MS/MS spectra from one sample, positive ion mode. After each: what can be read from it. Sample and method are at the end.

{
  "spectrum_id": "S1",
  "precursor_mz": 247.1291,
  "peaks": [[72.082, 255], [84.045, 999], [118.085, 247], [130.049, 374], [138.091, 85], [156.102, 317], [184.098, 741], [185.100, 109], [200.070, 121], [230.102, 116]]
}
Tentatively gamma-glutamylvaline, CC(C)C(NC(=O)CCC(N)C(=O)O)C(=O)O (C10H18N2O5, [M+H]+). Estimated probability 0.55. Eluted at 0.5 min.
Peak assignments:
  230.102 C10H16NO5+ loss of NH3
  184.098 C9H14NO3+ loss of CH5NO2
  156.102 C8H14NO2+ loss of C2H5NO3
  138.091 C8H12NO+
  130.049 C5H8NO3+
  118.085 C5H12NO2+
  84.045 C4H6NO+
  72.082 C4H10N+
Structure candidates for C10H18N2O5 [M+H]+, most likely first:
  gamma-glutamylvaline, CC(C)C(NC(=O)CCC(N)C(=O)O)C(=O)O (55%)
  2-amino-5-[[(1S)-1-carboxybutyl]amino]-5-oxopentanoic acid, CCCC(NC(=O)CCC(N)C(=O)O)C(=O)O (4%)
  H-glu-val-oh, CC(C)C(NC(=O)C(N)CCC(=O)O)C(=O)O (3%)
  other (38%)

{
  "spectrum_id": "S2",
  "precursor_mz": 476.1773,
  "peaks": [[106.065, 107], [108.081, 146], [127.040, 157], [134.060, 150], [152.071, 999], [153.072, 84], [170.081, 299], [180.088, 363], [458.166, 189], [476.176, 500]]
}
Tentatively Cc1ncc(COC2OC(COC(=O)CC(C)(O)CC(=O)O)C(O)C(O)C2O)c(CO)c1O or a related isomer (C20H29NO12, [M+H]+). Estimated probability 0.50. Eluted at 0.7 min.
Peak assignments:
  476.176 C20H30NO12+ (precursor)
  458.166 C20H28NO11+ loss of H2O
  180.088 C6H14NO5+
  170.081 C8H12NO3+
  152.071 C8H10NO2+
  134.060 C8H8NO+
  127.040 C6H7O3+
  108.081 C7H10N+
  106.065 C7H8N+
Structure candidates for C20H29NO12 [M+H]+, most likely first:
  Cc1ncc(COC2OC(COC(=O)CC(C)(O)CC(=O)O)C(O)C(O)C2O)c(CO)c1O (23%)
  other (77%)

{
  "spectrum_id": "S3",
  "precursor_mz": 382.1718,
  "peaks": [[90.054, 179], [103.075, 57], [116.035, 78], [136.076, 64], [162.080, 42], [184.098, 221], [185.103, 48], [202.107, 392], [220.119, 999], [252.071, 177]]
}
Tentatively CC(C)(COC1OC(CO)C(O)C(O)C1O)C(O)C(=O)NCCC(=O)O or a related isomer (C15H27NO10, [M+H]+). Likely class: Fatty Acyls. Estimated probability 0.56. Eluted at 0.7 min.
Peak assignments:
  252.071 C8H14NO8+
  220.119 C9H18NO5+
  202.107 C9H16NO4+
  184.098 C9H14NO3+
  136.076 C8H10NO+
  116.035 C4H6NO3+
  103.075 C5H11O2+
  90.054 C3H8NO2+
Structure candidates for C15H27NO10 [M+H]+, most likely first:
  CC(C)(COC1OC(CO)C(O)C(O)C1O)C(O)C(=O)NCCC(=O)O (24%)
  other (76%)

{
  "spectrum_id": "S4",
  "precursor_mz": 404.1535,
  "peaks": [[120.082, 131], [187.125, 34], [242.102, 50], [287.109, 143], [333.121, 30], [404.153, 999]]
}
Likely formula C15H27NO10 ([M+Na]+, ion C15H27NNaO10+). A better scan would help confirm this. Estimated probability 0.86. Eluted at 0.7 min.
Peak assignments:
  404.153 C15H27NNaO10+ (precursor)
  287.109 C11H20NaO7+
  242.102 C9H17NNaO5+
  120.082 C8H10N+
Structure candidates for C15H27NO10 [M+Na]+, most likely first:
  CC(C)(COC1OC(CO)C(O)C(O)C1O)C(O)C(=O)NCCC(=O)O (15%)
  other (85%)

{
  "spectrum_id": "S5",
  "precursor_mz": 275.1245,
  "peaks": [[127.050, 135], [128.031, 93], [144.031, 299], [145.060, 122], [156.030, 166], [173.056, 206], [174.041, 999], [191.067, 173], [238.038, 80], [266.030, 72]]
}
Likely formula C11H18N2O6 ([M+H]+, ion C11H19N2O6+). Estimated probability 0.83. Eluted at 0.9 min.
Peak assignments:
  191.067 C6H11N2O5+ loss of C5H8O
  174.041 C6H8NO5+
  173.056 C6H9N2O4+
  156.030 C6H6NO4+
  145.060 C5H9N2O3+
  144.031 C5H6NO4+
  127.050 C5H7N2O2+

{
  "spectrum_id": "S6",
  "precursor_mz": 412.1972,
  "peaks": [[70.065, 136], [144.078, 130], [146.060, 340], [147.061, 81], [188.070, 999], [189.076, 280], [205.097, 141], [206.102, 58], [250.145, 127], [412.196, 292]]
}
Neutral losses: C6H10O5 to 250.145. By mass alone: 70.065 C4H8N+. No formula scored well. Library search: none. Eluted at 1.0 min.

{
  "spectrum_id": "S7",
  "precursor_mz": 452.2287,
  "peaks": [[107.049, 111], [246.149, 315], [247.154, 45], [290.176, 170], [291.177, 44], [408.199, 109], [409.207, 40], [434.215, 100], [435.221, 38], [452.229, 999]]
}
Likely formula C23H33NO8 ([M+H]+, ion C23H34NO8+). Estimated probability 0.70. Eluted at 1.0 min.
Peak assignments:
  452.229 C23H34NO8+ (precursor)
  434.215 C23H32NO7+ loss of H2O
  408.199 C21H30NO7+ loss of C2H4O
  290.176 C17H24NO3+
  246.149 C15H20NO2+
  107.049 C7H7O+

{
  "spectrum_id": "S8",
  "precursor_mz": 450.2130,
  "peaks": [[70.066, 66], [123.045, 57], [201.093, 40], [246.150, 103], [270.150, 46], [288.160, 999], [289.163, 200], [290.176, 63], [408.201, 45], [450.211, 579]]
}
Likely formula C23H31NO8 ([M+H]+, ion C23H32NO8+). Estimated probability 0.83. Eluted at 1.1 min.
Peak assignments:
  450.211 C23H32NO8+ (precursor)
  408.201 C21H30NO7+ loss of C2H2O
  290.176 C17H24NO3+
  288.160 C17H22NO3+
  270.150 C17H20NO2+
  246.150 C15H20NO2+
  201.093 C13H13O2+
  123.045 C7H7O2+
  70.066 C4H8N+

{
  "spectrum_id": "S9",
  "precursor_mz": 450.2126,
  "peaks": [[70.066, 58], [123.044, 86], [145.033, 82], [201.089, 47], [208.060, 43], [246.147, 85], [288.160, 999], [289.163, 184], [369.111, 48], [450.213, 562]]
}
Likely formula C23H31NO8 ([M+H]+, ion C23H32NO8+). Estimated probability 0.83. Eluted at 1.1 min.
Peak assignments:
  450.213 C23H32NO8+ (precursor)
  288.160 C17H22NO3+
  208.060 C10H10NO4+
  123.044 C7H7O2+
  70.066 C4H8N+

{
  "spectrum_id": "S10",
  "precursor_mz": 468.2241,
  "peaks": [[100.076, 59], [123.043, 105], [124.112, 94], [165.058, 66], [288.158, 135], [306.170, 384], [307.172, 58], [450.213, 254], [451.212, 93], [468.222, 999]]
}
Ion formula probably C23H34NO9+. Estimated probability 0.71. Eluted at 1.1 min.
Peak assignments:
  468.222 C23H34NO9+ (precursor)
  450.213 C23H32NO8+ loss of H2O
  306.170 C17H24NO4+
  124.112 C8H14N+
  123.043 C7H7O2+
  100.076 C5H10NO+

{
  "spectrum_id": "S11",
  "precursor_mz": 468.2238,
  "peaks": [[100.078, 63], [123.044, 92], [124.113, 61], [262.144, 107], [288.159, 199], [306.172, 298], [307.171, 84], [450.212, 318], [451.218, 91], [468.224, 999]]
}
Ion formula probably C23H34NO9+. Estimated probability 0.71. Eluted at 1.1 min.
Peak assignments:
  468.224 C23H34NO9+ (precursor)
  450.212 C23H32NO8+ loss of H2O
  307.171 C21H23O2+
  306.172 C17H24NO4+
  288.159 C17H22NO3+
  262.144 C15H20NO3+
  124.113 C8H14N+
  123.044 C7H7O2+
  100.078 C5H10NO+

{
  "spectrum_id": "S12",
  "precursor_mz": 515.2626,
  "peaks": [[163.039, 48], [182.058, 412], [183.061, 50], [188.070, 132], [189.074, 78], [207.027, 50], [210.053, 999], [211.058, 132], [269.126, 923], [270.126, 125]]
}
Ion formula probably C28H36N4NaO4+. Estimated probability 0.53. Eluted at 1.3 min.
Peak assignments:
  189.074 C7H10N4NaO+

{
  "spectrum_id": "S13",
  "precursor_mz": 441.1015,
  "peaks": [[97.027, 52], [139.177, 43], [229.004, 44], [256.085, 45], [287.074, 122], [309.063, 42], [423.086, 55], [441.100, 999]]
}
Ion formula probably C15H25N2O9S2+. This ion alone may not settle the call. Estimated probability 0.53. Eluted at 1.6 min.
Peak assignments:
  441.100 C15H25N2O9S2+ (precursor)
  423.086 C15H23N2O8S2+ loss of H2O
  309.063 C11H17O8S+

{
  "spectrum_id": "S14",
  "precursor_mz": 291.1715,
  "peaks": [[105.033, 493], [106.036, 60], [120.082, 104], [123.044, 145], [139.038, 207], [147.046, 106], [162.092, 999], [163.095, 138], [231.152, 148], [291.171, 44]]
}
Ion formula probably C16H23N2O3+. Estimated probability 0.60. Eluted at 1.7 min.
Peak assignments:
  291.171 C16H23N2O3+ (precursor)
  231.152 C14H19N2O+ loss of C2H4O2
  162.092 C10H12NO+
  147.046 C9H7O2+
  139.038 C7H7O3+
  123.044 C7H7O2+
  120.082 C8H10N+
  105.033 C7H5O+

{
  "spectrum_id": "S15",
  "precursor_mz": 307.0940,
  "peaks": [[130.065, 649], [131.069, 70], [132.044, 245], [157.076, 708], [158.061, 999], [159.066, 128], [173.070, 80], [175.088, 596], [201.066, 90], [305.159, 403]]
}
Likely formula C14H14N2O6 ([M+H]+, ion C14H15N2O6+). A better scan would help confirm this. Estimated probability 0.83. Eluted at 2.1 min.
Peak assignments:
  201.066 C11H9N2O2+
  175.088 C10H11N2O+
  158.061 C10H8NO+
  157.076 C10H9N2+
  132.044 C8H6NO+
  130.065 C9H8N+
Structure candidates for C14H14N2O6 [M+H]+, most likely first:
  O=C(O)CC(=O)NC(CC1C(=O)Nc2ccccc21)C(=O)O (in silico) (12%)
  other (88%)

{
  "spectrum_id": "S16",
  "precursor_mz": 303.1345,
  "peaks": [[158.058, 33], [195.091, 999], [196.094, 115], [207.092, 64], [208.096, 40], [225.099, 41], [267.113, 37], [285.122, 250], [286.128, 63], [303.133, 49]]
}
Tentatively Aspergillspin B, OCC(O)C(O)CC(O)c1nccc2c1[nH]c1ccccc12 (C16H18N2O4, [M+H]+). Likely class: Harmala alkaloids. Estimated probability 0.63. Eluted at 2.3 min.
Peak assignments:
  303.133 C16H19N2O4+ (precursor)
  285.122 C16H17N2O3+ loss of H2O
  208.096 C11H14NO3+ loss of C5H5NO
  207.092 C14H11N2+ loss of C2H8O4
  195.091 C13H11N2+
Structure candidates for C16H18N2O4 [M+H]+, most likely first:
  Aspergillspin B, OCC(O)C(O)CC(O)c1nccc2c1[nH]c1ccccc12 (63%)
  other (37%)

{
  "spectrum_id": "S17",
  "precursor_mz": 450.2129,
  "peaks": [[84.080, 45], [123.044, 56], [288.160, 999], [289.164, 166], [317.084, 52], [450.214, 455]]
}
Likely formula C23H31NO8 ([M+H]+, ion C23H32NO8+). Estimated probability 0.74. Eluted at 2.5 min.
Peak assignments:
  450.214 C23H32NO8+ (precursor)
  288.160 C17H22NO3+
  123.044 C7H7O2+
  84.080 C5H10N+

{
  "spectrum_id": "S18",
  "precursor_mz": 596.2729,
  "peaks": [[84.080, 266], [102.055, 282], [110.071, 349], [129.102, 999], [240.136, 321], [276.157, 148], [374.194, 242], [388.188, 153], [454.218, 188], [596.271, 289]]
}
By mass alone: 102.055 C4H8NO2+, 84.080 C5H10N+. No formula scored well. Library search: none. Eluted at 2.9 min.

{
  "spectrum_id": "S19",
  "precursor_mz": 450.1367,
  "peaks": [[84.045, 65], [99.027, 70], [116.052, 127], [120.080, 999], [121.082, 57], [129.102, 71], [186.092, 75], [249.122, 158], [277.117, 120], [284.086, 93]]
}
Ion formula probably C19H25NNaO10+. A better scan would help confirm this. Estimated probability 0.66. Eluted at 3.0 min.
Peak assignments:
  84.045 C4H6NO+
Structure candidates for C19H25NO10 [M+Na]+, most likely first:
  Vicianin, N#CC(OC1OC(COC2OCC(O)C(O)C2O)C(O)C(O)C1O)c1ccccc1 (27%)
  OCC1(O)COC(OCC2OC(Oc3c[nH]c4ccccc34)C(O)C(O)C2O)C1O (3%)
  other (70%)

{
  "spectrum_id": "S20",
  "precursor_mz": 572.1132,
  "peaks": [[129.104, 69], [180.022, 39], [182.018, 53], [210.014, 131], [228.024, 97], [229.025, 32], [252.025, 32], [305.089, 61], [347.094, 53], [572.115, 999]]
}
Tentative formulas, best first: C18H27N3O16P+ 0.12. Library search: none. Eluted at 3.0 min.

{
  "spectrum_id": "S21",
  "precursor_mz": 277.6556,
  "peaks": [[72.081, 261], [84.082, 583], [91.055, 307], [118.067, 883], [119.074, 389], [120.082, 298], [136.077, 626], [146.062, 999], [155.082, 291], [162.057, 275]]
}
By mass alone: 72.081 C4H10N+. No formula scored well. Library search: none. Eluted at 3.4 min.

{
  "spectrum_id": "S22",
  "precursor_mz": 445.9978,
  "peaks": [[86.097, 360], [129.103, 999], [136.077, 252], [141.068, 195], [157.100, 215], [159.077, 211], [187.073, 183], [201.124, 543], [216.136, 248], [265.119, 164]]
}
By mass alone: 86.097 C5H12N+. No formula scored well. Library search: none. Eluted at 3.7 min.

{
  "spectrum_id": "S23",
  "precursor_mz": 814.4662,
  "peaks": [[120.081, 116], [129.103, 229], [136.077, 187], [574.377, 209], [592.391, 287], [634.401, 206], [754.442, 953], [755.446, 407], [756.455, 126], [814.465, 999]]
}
Neutral losses: C2H4O2 to 754.442, C6H12O6 to 634.401. No formula scored well. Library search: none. Eluted at 4.1 min.

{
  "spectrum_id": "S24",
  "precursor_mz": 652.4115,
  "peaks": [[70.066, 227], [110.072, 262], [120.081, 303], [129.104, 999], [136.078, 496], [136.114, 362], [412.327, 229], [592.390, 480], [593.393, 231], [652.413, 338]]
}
Likely formula C35H57NO10 ([M+H]+, ion C35H58NO10+). Likely class: Steroids and steroid derivatives. A better scan would help confirm this. Estimated probability 0.88. Eluted at 4.1 min.
Peak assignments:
  652.413 C35H58NO10+ (precursor)
  592.390 C33H54NO8+ loss of C2H4O2
  412.327 C27H42NO2+
  136.114 C9H14N+
  136.078 C8H10NO+
  120.081 C8H10N+
  70.066 C4H8N+
Structure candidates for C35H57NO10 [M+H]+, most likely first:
  CC(=O)OC1CC(CO)CNC12OC1CC3C4CCC5CC(OC6OC(CO)C(O)C(O)C6O)CCC5(C)C4CCC3(C)C1C2C (in silico) (12%)
  other (88%)

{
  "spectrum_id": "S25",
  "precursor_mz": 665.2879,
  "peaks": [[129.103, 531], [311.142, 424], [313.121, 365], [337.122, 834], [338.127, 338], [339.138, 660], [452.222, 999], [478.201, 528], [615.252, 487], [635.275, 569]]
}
Likely formula C34H40N4O10 ([M+H]+, ion C34H41N4O10+). A better scan would help confirm this. Estimated probability 0.78. Eluted at 4.1 min.
Peak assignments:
  635.275 C33H39N4O9+ loss of CH2O
  615.252 C33H35N4O8+ loss of CH6O2
  129.103 C6H13N2O+

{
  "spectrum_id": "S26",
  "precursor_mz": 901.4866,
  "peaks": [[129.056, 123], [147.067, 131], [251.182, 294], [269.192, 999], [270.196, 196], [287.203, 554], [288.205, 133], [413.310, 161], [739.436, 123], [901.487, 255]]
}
Neutral losses: C6H10O5 to 739.436. No formula scored well. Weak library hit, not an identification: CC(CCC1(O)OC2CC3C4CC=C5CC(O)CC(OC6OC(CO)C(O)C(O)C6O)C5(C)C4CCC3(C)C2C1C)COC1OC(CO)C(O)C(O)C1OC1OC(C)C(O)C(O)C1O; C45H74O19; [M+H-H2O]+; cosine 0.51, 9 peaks. Eluted at 4.2 min.

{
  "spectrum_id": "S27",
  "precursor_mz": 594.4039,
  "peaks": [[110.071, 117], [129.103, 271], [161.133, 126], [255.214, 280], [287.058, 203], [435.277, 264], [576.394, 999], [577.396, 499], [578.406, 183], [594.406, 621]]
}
Ion formula probably C33H56NO8+. Estimated probability 0.56. Eluted at 4.2 min.
Peak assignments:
  594.406 C33H56NO8+ (precursor)
  576.394 C33H54NO7+ loss of H2O
  435.277 C25H39O6+
  287.058 C15H11O6+
  255.214 C19H27+
  161.133 C12H17+

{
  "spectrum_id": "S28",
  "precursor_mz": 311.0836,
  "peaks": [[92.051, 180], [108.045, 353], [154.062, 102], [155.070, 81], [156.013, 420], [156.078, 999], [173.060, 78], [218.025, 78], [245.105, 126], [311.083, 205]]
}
[M+H]+ of C12H14N4O4S, probably Sulfadimethoxine, COc1cc(NS(=O)(=O)c2ccc(N)cc2)nc(OC)n1. Likely class: Benzene and substituted derivatives. Estimated probability 0.79. Eluted at 4.4 min.
Peak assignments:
  311.083 C12H15N4O4S+ (precursor)
  245.105 C12H13N4O2+ loss of H2O2S
  218.025 C6H8N3O4S+ (*S(=O)(=O)Nc1cc(OC)nc(OC)n1)
  156.078 C6H10N3O2+ (*Nc1cc(OC)nc(OC)n1)
  156.013 C6H6NO2S+ (*S(=O)(=O)c1ccc(N)cc1)
  154.062 C6H8N3O2+ (*Nc1cc(OC)nc(OC)n1)
  108.045 C6H6NO+
  92.051 C6H6N+ (*c1ccc(N)cc1)
Structure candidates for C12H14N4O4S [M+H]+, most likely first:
  Sulfadimethoxine, COc1cc(NS(=O)(=O)c2ccc(N)cc2)nc(OC)n1 (79%)
  sulphamoprine, COc1cc(OC)nc(NS(=O)(=O)c2ccc(N)cc2)n1 (9%)
  Sulfadoxine, COc1ncnc(NS(=O)(=O)c2ccc(N)cc2)c1OC (5%)
  other (7%)

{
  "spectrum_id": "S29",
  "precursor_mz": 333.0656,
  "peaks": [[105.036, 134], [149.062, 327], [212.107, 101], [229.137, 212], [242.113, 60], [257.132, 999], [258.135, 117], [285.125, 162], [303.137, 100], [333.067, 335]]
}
Ion formula C12H14N4NaO4S+; adduct and structure open. This ion alone may not settle the call. Much of the strong signal is not assigned to this ion. Eluted at 4.4 min.

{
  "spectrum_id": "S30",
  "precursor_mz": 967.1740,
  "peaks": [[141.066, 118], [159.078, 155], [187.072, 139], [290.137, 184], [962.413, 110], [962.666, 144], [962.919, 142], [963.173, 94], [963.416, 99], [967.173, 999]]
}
No formula scored well. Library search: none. Eluted at 4.4 min.

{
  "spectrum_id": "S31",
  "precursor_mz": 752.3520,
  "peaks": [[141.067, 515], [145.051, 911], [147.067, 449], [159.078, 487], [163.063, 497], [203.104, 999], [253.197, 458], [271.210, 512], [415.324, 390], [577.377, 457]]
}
No formula scored well. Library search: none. Eluted at 4.5 min.

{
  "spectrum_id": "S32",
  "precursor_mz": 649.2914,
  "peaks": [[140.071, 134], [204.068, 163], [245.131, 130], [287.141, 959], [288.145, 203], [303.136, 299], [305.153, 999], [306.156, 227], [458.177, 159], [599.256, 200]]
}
Tentative formulas, best first: C39H41N2O7+ 0.14. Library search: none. Eluted at 4.6 min.

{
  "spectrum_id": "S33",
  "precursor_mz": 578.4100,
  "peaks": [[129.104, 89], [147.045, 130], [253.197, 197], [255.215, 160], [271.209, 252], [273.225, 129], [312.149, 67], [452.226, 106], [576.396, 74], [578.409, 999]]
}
Tentatively CC1CCC2(NC1)OC1CC3C4CCC5CC(OC6OC(CO)C(O)C(O)C6O)CCC5(C)C4CCC3(C)C1C2C or a related isomer (C33H55NO7, [M+H]+). Likely class: Steroids and steroid derivatives. A better scan would help confirm this. Estimated probability 0.55. Eluted at 4.6 min.
Peak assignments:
  578.409 C33H56NO7+ (precursor)
  273.225 C19H29O+
  271.209 C19H27O+
  253.197 C19H25+
  147.045 C9H7O2+
Structure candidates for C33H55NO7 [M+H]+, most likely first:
  CC1CCC2(NC1)OC1CC3C4CCC5CC(OC6OC(CO)C(O)C(O)C6O)CCC5(C)C4CCC3(C)C1C2C (55%)
  Capsicastrine, CC1CCC(C(C)C2C(O)CC3C4CC=C5CC(OC6OC(CO)C(O)C(O)C6O)CCC5(C)C4CCC32C)NC1 (6%)
  other (39%)

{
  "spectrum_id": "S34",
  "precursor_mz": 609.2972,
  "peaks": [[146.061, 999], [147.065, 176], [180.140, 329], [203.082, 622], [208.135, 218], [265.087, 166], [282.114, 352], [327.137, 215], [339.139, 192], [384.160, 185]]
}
No formula scored well. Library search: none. Eluted at 4.9 min.

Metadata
Source given for the study: food metagenome
Mass spectrometer: maXis
Extract: ethanol-water (19:1)
Method: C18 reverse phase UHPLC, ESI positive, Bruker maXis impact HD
Material: Lentils_dry_cooked_NS_as_to_fat_added_in_cooking
Food category: food_source_plant
Setting: solid material, frozen
Data set: GFOP - Food - Beverage - Data set 1
Repository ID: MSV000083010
